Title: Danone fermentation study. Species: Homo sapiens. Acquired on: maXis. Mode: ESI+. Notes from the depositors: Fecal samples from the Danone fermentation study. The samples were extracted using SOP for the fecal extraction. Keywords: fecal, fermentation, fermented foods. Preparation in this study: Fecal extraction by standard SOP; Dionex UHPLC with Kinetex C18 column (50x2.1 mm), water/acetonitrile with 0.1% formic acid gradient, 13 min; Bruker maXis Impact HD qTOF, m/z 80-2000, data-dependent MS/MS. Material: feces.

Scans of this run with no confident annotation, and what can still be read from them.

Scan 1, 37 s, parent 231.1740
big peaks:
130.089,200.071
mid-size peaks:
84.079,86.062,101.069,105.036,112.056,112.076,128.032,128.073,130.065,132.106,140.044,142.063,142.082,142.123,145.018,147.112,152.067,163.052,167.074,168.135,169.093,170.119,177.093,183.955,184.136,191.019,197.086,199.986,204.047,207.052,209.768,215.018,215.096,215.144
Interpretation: No confident formula. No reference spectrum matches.

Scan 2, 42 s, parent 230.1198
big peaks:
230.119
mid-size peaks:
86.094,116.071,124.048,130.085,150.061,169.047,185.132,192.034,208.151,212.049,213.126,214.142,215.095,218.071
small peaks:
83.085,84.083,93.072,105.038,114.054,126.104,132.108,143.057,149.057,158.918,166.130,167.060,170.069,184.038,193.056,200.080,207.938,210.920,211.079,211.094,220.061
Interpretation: By mass alone: 116.071 C5H10NO2+, 114.054 C5H8NO2+, 83.085 C6H11+. No confident formula. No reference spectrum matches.

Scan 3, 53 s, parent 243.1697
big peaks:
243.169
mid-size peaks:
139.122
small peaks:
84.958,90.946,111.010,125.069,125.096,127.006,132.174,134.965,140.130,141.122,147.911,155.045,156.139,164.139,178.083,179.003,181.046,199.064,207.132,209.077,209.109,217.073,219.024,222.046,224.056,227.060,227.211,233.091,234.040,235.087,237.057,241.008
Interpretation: By mass alone: 156.139 C9H18NO+, 125.096 C8H13O+. No confident formula. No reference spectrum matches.
